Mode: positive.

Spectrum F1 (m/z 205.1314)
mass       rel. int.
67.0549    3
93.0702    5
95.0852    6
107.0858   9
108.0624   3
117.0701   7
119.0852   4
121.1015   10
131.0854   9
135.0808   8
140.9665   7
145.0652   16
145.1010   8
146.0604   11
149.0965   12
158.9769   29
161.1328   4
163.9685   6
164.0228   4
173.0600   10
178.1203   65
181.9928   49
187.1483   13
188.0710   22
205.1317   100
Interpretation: Tentative composition C10H18N2NaO+. RT 7.2 min.

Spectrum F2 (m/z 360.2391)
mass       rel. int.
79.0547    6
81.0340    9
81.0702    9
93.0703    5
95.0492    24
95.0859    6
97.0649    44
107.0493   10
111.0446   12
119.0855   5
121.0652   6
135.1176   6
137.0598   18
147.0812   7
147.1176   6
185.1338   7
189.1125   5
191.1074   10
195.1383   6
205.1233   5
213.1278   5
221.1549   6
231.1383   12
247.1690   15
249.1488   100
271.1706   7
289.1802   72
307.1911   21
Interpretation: Candidate ion formulas, none certain: C18H34NO6+ (84% of fragment height). Under C18H34NO6+: main product ions: 307.1911 C18H27O4+, 289.1802 C18H25O3+, 249.1488 C15H21O3+, 247.1690 C16H23O2+, 231.1383 C15H19O2+, 213.1278 C15H17O+, 195.1383 C12H19O2+, 191.1074 C12H15O2+, 189.1125 C9H17O4+, 147.1176 C11H15+, 147.0812 C10H11O+, 137.0598 C8H9O2+, 135.1176 C10H15+, 121.0652 C8H9O+, 119.0855 C9H11+, 111.0446 C6H7O2+, 107.0493 C7H7O+, 97.0649 C6H9O+, 95.0859 C7H11+, 95.0492 C6H7O+, 93.0703 C7H9+, 81.0702 C6H9+, 81.0340 C5H5O+, 79.0547 C6H7+. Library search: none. RT 7.2 min.

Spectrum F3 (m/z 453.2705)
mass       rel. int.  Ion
70.0654    7
71.0859    13         C5H11+
81.0702    5          C6H9+
85.1013    12         C6H13+
93.0698    6          C7H9+
95.0858    8          C7H11+
99.0804    19         C6H11O+
107.0856   6          C8H11+
109.1013   4
113.0961   19         C7H13O+
121.1013   9          C9H13+
135.0800   7          C9H11O+
135.1172   4          C10H15+
139.0755   5          C8H11O2+
139.1118   17         C9H15O+
145.1014   4          C11H13+
149.0962   4          C10H13O+
161.1328   4
163.1483   14         C12H19+
177.1640   19         C13H21+
187.1486   15         C14H19+
195.1743   5          C13H23O+
205.1591   43         C14H21O+
223.1695   100        C14H23O2+
237.1848   11         C15H25O2+
241.1801   39         C14H25O3+
255.1956   22         C15H27O3+
273.2054   10         C15H29O4+
Interpretation: Ion C21H41O10+, likely [M+H]+ of C21H40O10; structure open. Confidence 0.78. RT 7.4 min.

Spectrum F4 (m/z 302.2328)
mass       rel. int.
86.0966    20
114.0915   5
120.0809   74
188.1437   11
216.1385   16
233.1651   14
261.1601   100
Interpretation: Low-mass fragments fit 86.0966 C5H12N+. Commonly read as 86.0966 (leucine or isoleucine immonium), though other structures fit. No confident formula. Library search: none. RT 7.5 min.

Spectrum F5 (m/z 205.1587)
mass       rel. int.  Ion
67.0546    4          C5H7+
71.0859    5          C5H11+
79.0546    6          C6H7+
91.0542    5          C7H7+
93.0700    9          C7H9+
95.0855    6          C7H11+
105.0699   5          C8H9+
107.0857   8          C8H11+ (C6H10O lost)
109.1019   4          C8H13+ (C6H8O lost)
117.0700   9          C9H9+ (C5H12O lost)
121.1014   15         C9H13+ (C5H8O lost)
131.0855   11         C10H11+ (C4H10O lost)
135.0804   13         C9H11O+ (C5H10 lost)
140.9662   6
145.0647   9
145.1009   10         C11H13+ (C3H8O lost)
146.0600   8
149.0963   20         C10H13O+ (C4H8 lost)
158.9768   14
159.1171   5          C12H15+ (C2H6O lost)
161.1329   6          C12H17+ (C2H4O lost)
163.9682   4
173.0600   6
178.1198   13
181.9926   25
187.1485   20         C14H19+ (H2O lost)
188.0707   11
205.1589   100        C14H21O+ precursor
Interpretation: The ion is C14H21O+. Confidence 1.00. RT 7.1 min.

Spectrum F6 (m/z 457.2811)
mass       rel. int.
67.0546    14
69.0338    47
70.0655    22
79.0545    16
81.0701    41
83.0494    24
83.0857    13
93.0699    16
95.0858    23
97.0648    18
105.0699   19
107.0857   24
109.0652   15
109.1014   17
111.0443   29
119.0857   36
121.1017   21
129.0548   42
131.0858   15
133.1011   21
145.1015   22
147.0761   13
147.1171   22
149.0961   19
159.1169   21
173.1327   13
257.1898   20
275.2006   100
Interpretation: Low-mass fragments fit 173.1327 C13H17+, 159.1169 C12H15+, 149.0961 C10H13O+, 147.1171 C11H15+, 147.0761 C5H11N2O3+, 145.1015 C11H13+, 133.1011 C10H13+, 131.0858 C10H11+, 129.0548 C6H9O3+, 121.1017 C9H13+, 119.0857 C9H11+, 111.0443 C6H7O2+, 109.1014 C8H13+, 109.0652 C7H9O+, 107.0857 C8H11+, 105.0699 C8H9+, 97.0648 C6H9O+, 95.0858 C7H11+, 93.0699 C7H9+, 83.0857 C6H11+, 83.0494 C5H7O+, 81.0701 C6H9+, 79.0545 C6H7+, 70.0655 C4H8N+, 69.0338 C4H5O+, 67.0546 C5H7+. Commonly read as 70.0655 (proline immonium), though other structures fit. Candidate ion formulas, none certain: C25H37N4O4+ (100% of fragment height). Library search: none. RT 7.4 min.

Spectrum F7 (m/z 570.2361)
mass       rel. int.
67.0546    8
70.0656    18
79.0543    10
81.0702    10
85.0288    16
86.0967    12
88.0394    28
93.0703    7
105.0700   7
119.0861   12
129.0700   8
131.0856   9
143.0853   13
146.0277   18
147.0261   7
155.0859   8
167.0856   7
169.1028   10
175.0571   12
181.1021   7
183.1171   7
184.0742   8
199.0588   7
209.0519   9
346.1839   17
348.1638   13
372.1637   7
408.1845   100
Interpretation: Mass differences fit C6H10O5 to 408.1845. Low-mass fragments fit 155.0859 C12H11+, 143.0853 C11H11+, 131.0856 C10H11+, 129.0700 C10H9+, 119.0861 C9H11+, 105.0700 C8H9+, 93.0703 C7H9+, 88.0394 C3H6NO2+, 86.0967 C5H12N+, 85.0288 C4H5O2+, 81.0702 C6H9+, 79.0543 C6H7+, 70.0656 C4H8N+, 67.0546 C5H7+. Commonly read as 70.0656 (proline immonium), though other structures fit. No confident formula. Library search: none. RT 7.6 min.

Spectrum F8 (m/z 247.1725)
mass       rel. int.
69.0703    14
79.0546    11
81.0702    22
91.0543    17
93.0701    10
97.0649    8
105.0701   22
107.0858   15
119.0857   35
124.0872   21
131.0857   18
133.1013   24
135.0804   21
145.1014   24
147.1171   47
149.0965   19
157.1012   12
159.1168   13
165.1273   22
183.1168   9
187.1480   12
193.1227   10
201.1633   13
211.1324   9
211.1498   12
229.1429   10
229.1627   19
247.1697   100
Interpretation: Mass differences fit H2O to 229.1627. Low-mass fragments fit 69.0703 C5H9+. No confident formula. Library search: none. RT 7.5 min.

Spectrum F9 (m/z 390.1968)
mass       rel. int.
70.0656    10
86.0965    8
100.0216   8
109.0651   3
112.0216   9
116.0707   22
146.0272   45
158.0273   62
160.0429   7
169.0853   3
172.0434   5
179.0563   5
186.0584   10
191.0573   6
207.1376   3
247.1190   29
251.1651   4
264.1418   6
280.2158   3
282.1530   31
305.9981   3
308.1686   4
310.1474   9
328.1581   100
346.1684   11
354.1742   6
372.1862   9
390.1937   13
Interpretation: Low-mass fragments fit 116.0707 C5H10NO2+, 86.0965 C5H12N+, 70.0656 C4H8N+. No confident formula. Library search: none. RT 7.1 min.

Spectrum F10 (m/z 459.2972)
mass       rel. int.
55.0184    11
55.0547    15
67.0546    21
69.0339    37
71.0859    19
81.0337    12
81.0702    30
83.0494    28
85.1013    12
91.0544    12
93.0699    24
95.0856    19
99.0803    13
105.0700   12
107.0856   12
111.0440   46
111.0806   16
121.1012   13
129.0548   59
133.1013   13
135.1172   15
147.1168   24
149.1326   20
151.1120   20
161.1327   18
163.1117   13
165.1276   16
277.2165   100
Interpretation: Candidate ion formulas, none certain: C25H39N4O4+ (100% of fragment height); C24H43O8+ (100% of fragment height). Top candidate: [M+H]+ of C25H38N4O4. Under C25H39N4O4+: fragments: 277.2165 C18H29O2+, 165.1276 C11H17O+, 163.1117 C11H15O+, 161.1327 C12H17+, 151.1120 C10H15O+, 149.1326 C11H17+, 147.1168 C11H15+, 135.1172 C10H15+, 133.1013 C10H13+, 129.0548 C6H9O3+, 121.1012 C9H13+, 111.0806 C7H11O+, 111.0440 C6H7O2+, 107.0856 C8H11+, 105.0700 C8H9+, 99.0803 C6H11O+, 95.0856 C7H11+, 93.0699 C7H9+, 91.0544 C7H7+, 85.1013 C6H13+, 83.0494 C5H7O+, 81.0702 C6H9+, 81.0337 C5H5O+, 71.0859 C5H11+, 69.0339 C4H5O+, 67.0546 C5H7+, 55.0547 C4H7+, 55.0184 C3H3O+. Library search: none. RT 7.8 min.

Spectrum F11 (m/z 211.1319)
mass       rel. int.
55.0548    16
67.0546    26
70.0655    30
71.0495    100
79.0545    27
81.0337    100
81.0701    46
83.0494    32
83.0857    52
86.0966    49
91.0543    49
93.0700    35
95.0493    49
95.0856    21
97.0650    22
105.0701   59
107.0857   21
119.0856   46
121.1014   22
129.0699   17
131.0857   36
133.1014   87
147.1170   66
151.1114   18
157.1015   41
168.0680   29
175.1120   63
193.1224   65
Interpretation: Mass differences fit H2O to 193.1224, C2H4O2 to 151.1114, CH2O2 + H2O to 147.1170. Low-mass fragments fit 151.1114 C10H15O+, 147.1170 C11H15+, 133.1014 C10H13+, 121.1014 C9H13+, 119.0856 C9H11+, 107.0857 C8H11+, 105.0701 C8H9+, 97.0650 C6H9O+, 95.0856 C7H11+, 95.0493 C6H7O+, 93.0700 C7H9+, 91.0543 C7H7+, 86.0966 C5H12N+, 83.0857 C6H11+, 83.0494 C5H7O+, 81.0701 C6H9+, 81.0337 C5H5O+, 79.0545 C6H7+, 71.0495 C4H7O+, 67.0546 C5H7+. Commonly read as 91.0543 (benzyl or tropylium), 86.0966 (leucine or isoleucine immonium), though other structures fit. No confident formula. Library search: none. RT 7.4 min.

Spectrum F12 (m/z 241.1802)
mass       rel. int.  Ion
57.0704    7          C4H9+
71.0859    100        C5H11+
79.0545    14         C6H7+
81.0701    10         C6H9+
85.1013    21         C6H13+
93.0700    14         C7H9+
95.0856    11         C7H11+
97.0649    5          C6H9O+
99.0805    74         C6H11O+
105.0699   6          C8H9+
107.0856   23         C8H11+
109.0649   7          C7H9O+
109.1014   6          C8H13+
113.0962   23         C7H13O+
117.0700   6          C9H9+
121.0648   5          C8H9O+
121.1012   14         C9H13+
131.0855   8          C10H11+
135.0805   19
139.1118   18         C9H15O+
145.1012   6          C11H13+ (C3H12O3 lost)
149.0963   15
153.0911   7          C9H13O2+ (C5H12O lost)
163.1483   12         C12H19+ (C2H6O3 lost)
177.1641   10         C13H21+ (CH2O2 + H2O lost)
187.1481   21         C14H19+ (3 H2O lost)
205.1588   57         C14H21O+ (2 H2O lost)
223.1695   69         C14H23O2+ (H2O lost)
Interpretation: A weak lead: FA 14:2;O, C14H24O3, [M+H]+. Confidence 0.58. RT 7.1 min.

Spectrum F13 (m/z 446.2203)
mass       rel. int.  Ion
69.0703    32         C5H9+
70.0656    24         C4H8N+
71.0495    18         C4H7O+
72.0811    6          C4H10N+
86.0966    7          C5H12N+
95.0491    3
97.0650    30         C6H9O+
100.0214   11         C4H6NS+
109.0648   6          C7H9O+
111.0800   3
115.0755   80         C6H11O2+
136.0755   10         C8H10NO+
146.0271   100        C5H8NO2S+
158.0275   3
172.0429   6          C7H10NO2S+
174.0587   5          C7H12NO2S+
193.1225   4          C12H17O2+
211.1335   7          C12H19O3+
214.0898   3
242.0849   9          C11H16NO3S+
242.1214   4          C12H20NO2S+
260.0954   37         C11H18NO4S+
288.1254   5
289.1793   5          C18H25O3+
300.1268   3
307.1896   3
318.1376   6          C14H24NO5S+
446.2216   17         C21H36NO7S+ precursor
Interpretation: Tentative composition C21H36NO7S+. Confidence 0.69. RT 7.1 min.

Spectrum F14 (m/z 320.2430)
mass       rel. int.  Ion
57.0340    8          C3H5O+
69.0703    9          C5H9+
71.0131    8          C3H3O2+
71.0859    14         C5H11+
79.0544    7          C6H7+
81.0701    9          C6H9+
83.0857    7          C6H11+
93.0700    13         C7H9+
95.0857    4          C7H11+
99.0806    17         C6H11O+
107.0855   5          C8H11+
121.1013   57         C9H13+
125.0600   5          C7H9O2+
131.0856   5          C10H11+
133.1010   7          C10H13+
139.1119   30         C9H15O+
143.0704   22         C7H11O3+
149.0963   14         C10H13O+
151.1118   18         C10H15O+
155.1068   10         C9H15O2+
161.0813   6          C7H13O4+
165.1275   4          C11H17O+
167.1069   100        C10H15O2+
185.1175   28
203.1802   5          C15H23+
231.1742   7          C16H23O+ (H11NO4 lost)
249.1854   19         C16H25O2+ (H9NO3 lost)
267.1950   7          C16H27O3+ (2 H2O + NH3 lost)
Interpretation: A weak lead: FA 16:1;O3, C16H30O5, [M+NH4]+. Confidence 0.69. RT 7.9 min.

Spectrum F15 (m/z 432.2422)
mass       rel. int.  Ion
57.0340    5          C3H5O+
67.0546    7          C5H7+
70.0655    5          C4H8N+
79.0544    6          C6H7+
81.0701    12         C6H9+
83.0858    7          C6H11+
91.0544    6          C7H7+
95.0496    9          C6H7O+
95.0855    6          C7H11+
107.0855   8          C8H11+
109.1012   8          C8H13+
119.0855   9          C9H11+
121.1013   6          C9H13+
122.0269   11         C3H8NO2S+
125.0960   8          C8H13O+
139.1118   12         C9H15O+
147.1169   11         C11H15+
163.1117   9          C11H15O+
165.1275   7          C11H17O+
173.1171   7          C9H17O3+
187.1333   9          C10H19O3+
193.1225   7          C12H17O2+
211.1331   22         C12H19O3+
223.1335   10         C13H19O3+
232.1003   18         C10H18NO3S+
275.2015   20         C18H27O2+
293.2113   100        C18H29O3+
311.2223   12         C18H31O4+
Interpretation: Ion C21H38NO6S+, likely [M+H]+ of C21H37NO6S; structure open. Confidence 0.72. RT 7.8 min.

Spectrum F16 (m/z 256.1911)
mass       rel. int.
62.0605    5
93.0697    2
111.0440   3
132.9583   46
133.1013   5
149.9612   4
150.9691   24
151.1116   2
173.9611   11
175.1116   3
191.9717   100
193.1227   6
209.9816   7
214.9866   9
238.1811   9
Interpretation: The ion is C14H26NO3+. Another ion of the same compound would help confirm this. Some main peaks are unassigned, so the spectrum may be mixed. RT 7.4 min.

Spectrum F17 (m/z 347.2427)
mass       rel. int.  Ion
67.0546    29         C5H7+
69.0702    21         C5H9+
79.0546    21         C6H7+
81.0701    43         C6H9+
83.0857    20         C6H11+
93.0700    29         C7H9+
95.0856    28         C7H11+
97.1013    16         C7H13+
105.0700   20         C8H9+
107.0857   34         C8H11+
109.0650   21         C7H9O+
109.1013   25         C8H13+
111.0806   16         C7H11O+
119.0856   16         C9H11+
121.1015   39         C9H13+
125.0963   49         C8H13O+
131.0858   19         C10H11+
133.1017   14         C10H13+
139.1118   25         C9H15O+
145.1013   21         C11H13+
147.1169   15         C11H15+
149.0965   18         C10H13O+
159.1170   16         C12H15+
161.1328   15         C12H17+
185.1172   17         C10H17O3+
203.1279   23         C10H19O4+
275.2012   100        C18H27O2+ (H8O4 lost)
293.2114   70         C18H29O3+ (3 H2O lost)
Interpretation: Ion C18H35O6+, likely [M+H]+ of C18H34O6; structure open. Class: Fatty Acyls. Confidence 0.94. RT 7.6 min.
Structure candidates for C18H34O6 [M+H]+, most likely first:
- 30% Phloionic acid, O=C(O)CCCCCCCC(O)C(O)CCCCCCCC(=O)O
- 70% something else

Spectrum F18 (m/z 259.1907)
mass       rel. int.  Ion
67.0546    8          C5H7+
71.0859    87         C5H11+
79.0545    18         C6H7+
81.0700    12         C6H9+
85.1011    12         C6H13+
91.0543    7          C7H7+
93.0700    22         C7H9+
95.0857    23         C7H11+
97.0650    9          C6H9O+
99.0805    76         C6H11O+
105.0701   7          C8H9+
107.0856   29         C8H11+
109.1012   12         C8H13+
113.0962   14         C7H13O+
121.0650   7          C8H9O+
121.1013   24         C9H13+
131.0855   10         C10H11+
135.0804   22         C9H11O+
139.0757   14         C8H11O2+
139.1117   60         C9H15O+
145.1013   9          C11H13+
149.0961   19
153.0914   8
163.1483   24         C12H19+ (C2H8O4 lost)
177.1640   20         C13H21+ (CH6O4 lost)
187.1483   22         C14H19+ (H8O4 lost)
205.1588   72         C14H21O+ (3 H2O lost)
223.1696   100        C14H23O2+ (2 H2O lost)
Interpretation: A weak lead: FA 14:1;O2, C14H26O4, [M+H]+. Confidence 0.56. RT 7.1 min.

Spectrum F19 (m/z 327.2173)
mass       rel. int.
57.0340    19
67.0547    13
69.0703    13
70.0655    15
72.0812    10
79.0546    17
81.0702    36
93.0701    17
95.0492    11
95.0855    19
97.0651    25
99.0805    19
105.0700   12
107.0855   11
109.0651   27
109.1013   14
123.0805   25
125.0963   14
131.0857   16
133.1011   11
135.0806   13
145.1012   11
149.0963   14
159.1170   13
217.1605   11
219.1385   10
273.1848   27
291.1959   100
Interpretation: Mass differences fit 2 H2O to 291.1959, 3 H2O to 273.1848. Low-mass fragments fit 149.0963 C10H13O+, 135.0806 C9H11O+, 133.1011 C10H13+, 125.0963 C8H13O+, 123.0805 C8H11O+, 109.1013 C8H13+, 109.0651 C7H9O+, 107.0855 C8H11+, 105.0700 C8H9+, 99.0805 C6H11O+, 97.0651 C6H9O+, 95.0855 C7H11+, 95.0492 C6H7O+, 93.0701 C7H9+, 81.0702 C6H9+, 79.0546 C6H7+, 72.0812 C4H10N+, 70.0655 C4H8N+, 69.0703 C5H9+, 67.0547 C5H7+, 57.0340 C3H5O+. Commonly read as 70.0655 (proline immonium), though other structures fit. No confident formula. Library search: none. RT 7.6 min.

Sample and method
Species: Bacteroides thetaiotaomicron
Mass spectrometer: Q Exactive
Study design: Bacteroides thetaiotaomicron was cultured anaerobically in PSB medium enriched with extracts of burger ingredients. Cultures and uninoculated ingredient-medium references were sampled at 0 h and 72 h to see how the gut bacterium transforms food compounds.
Treatment: Lettuce extract
Medium: PSB
Method: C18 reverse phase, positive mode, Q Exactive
Time: 72 h
Strain: VPI-5482
Extract: C18 SPE, methanol-water (1:1)
Study: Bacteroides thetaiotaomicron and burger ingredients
